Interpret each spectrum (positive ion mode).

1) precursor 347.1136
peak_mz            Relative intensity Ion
329.106            12.9
299.092            52.2               C17H15O5+ (CH4O2 lost)
297.081            10.8
193.050            38.5               C10H9O4+
162.069            7.9
161.062            6.9
150.068            18.4               C9H10O2+•
149.062            37.2
147.046            24.5
145.050            7.3                C6H9O4+
137.060            100.0              C8H9O2+
121.066            9.0                C8H9O+
119.050            7.5                C8H7O+
80.949             7.4
Annotation: The ion is C18H19O7+. Observed at 2.2 min.
Chance of each structure: guaiacylglycerol-beta-vanillic acid ether, COc1cc(C(O)C(CO)Oc2ccc(C(=O)O)cc2OC)ccc1O as [M+H-H2O]+: 27%; COc1cc(C2Oc3cc(C=O)cc(OC)c3OC2CO)ccc1O as [M+H]+: 5%; COc1cc(C2Oc3c(OC)cc(C(=O)O)cc3C2CO)ccc1O as [M+H]+: 5%; not listed: 63%

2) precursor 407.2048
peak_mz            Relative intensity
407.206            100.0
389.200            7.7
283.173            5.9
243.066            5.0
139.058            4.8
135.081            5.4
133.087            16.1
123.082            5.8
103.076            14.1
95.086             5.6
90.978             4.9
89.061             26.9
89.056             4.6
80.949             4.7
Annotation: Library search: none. No confident formula. Small ions: 135.081 C9H11O+, 103.076 C5H11O2+, 95.086 C7H11+, 89.061 C4H9O2+. Possible markers: 89.061 (polyethylene glycol unit). Observed at 2.9 min.

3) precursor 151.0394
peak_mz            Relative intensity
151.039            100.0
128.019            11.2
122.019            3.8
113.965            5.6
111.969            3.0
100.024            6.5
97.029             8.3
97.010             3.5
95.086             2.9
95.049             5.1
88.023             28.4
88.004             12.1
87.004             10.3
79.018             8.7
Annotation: The ion is C8H7O3+. May be an in-source fragment. Observed at 3.5 min.

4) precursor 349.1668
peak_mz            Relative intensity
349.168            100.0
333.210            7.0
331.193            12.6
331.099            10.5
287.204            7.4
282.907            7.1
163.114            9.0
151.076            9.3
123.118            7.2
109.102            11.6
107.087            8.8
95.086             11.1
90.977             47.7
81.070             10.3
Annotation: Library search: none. No confident formula. Small ions: 123.118 C9H15+, 109.102 C8H13+, 107.087 C8H11+, 95.086 C7H11+, 81.070 C6H9+. Observed at 4.0 min.

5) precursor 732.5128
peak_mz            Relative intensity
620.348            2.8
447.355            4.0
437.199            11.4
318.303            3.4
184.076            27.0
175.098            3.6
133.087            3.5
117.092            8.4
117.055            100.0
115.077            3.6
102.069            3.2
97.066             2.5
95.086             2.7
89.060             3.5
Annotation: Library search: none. No confident formula. Small ions: 117.092 C6H13O2+, 117.055 C5H9O3+. Observed at 4.8 min.

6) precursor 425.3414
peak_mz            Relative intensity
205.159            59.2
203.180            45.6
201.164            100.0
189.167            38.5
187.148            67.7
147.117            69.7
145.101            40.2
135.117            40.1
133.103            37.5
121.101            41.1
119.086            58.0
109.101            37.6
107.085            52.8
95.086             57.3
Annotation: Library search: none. Candidate ion formulas, none certain: C29H45O2+ 0.42. Small ions: 147.117 C11H15+, 145.101 C11H13+, 135.117 C10H15+, 121.101 C9H13+, 119.086 C9H11+, 109.101 C8H13+, 107.085 C8H11+, 95.086 C7H11+. Observed at 4.8 min.

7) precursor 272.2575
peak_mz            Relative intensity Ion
272.258            13.3               precursor
254.251            5.9
227.257            16.1
226.253            100.0              C15H32N+ (CH2O2 lost)
226.233            4.7
195.139            2.2
109.103            6.5
106.087            2.1
97.102             5.0                C7H13+
95.086             3.2
88.076             3.3
83.086             7.4                C6H11+
81.070             2.6
Annotation: Tentatively 2-aminohexadecanoic acid, CCCCCCCCCCCCCCC(N)C(=O)O or a related isomer (C16H33NO2, [M+H]+). Class: Carboxylic acids and derivatives. Observed at 4.9 min.
Chance of each structure for C16H33NO2 [M+H]+: 2-aminohexadecanoic acid, CCCCCCCCCCCCCCC(N)C(=O)O: 50%; not listed: 50%

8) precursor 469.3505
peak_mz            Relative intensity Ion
469.350            100.0              precursor
201.164            32.4               C15H21+
187.148            35.2               C14H19+
175.151            29.4
159.117            27.8               C12H15+
147.117            35.6               C11H15+
133.103            37.7
121.101            39.7               C9H13+
119.086            39.4               C9H11+
109.101            34.5               C8H13+
107.085            43.9               C8H11+
103.039            71.1               C4H7O3+
95.085             45.8               C7H11+
81.070             31.5               C6H9+
Annotation: Ion C25H50NaO6+, likely [M+Na]+ of C25H50O6; structure open. Another ion of the same compound would help confirm this. Observed at 5.0 min.

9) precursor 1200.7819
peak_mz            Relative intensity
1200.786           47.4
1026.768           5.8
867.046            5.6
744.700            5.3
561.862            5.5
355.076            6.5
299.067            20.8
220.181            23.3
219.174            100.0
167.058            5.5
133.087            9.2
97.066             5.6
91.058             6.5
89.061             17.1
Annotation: [M+Na]+ of C73H108O12, probably Antioxidant 1010, CC(C)(C)c1cc(CCC(=O)OCC(COC(=O)CCc2cc(C(C)(C)C)c(O)c(C(C)(C)C)c2)(COC(=O)CCc2cc(C(C)(C)C)c(O)c(C(C)(C)C)c2)COC(=O)CCc2cc(C(C)(C)C)c(O)c(C(C)(C)C)c2)cc(C(C)(C)C)c1O. What was isolated is the M+1 isotope of that ion. Observed at 6.9 min.

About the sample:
Sample origin: Zea mays with Bacillus subtilis
MS platform: Q-Exactive
Preparation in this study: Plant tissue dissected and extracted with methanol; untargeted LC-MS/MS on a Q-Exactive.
Material: corn plant tissue
Treatment: Bacillus subtilis inoculation
Extract: methanol
Title: Corn-Bacillus Interaction V
Keywords: Metabolomics, LC-MS/MS, Corn, Plant Microbe interaction
MassIVE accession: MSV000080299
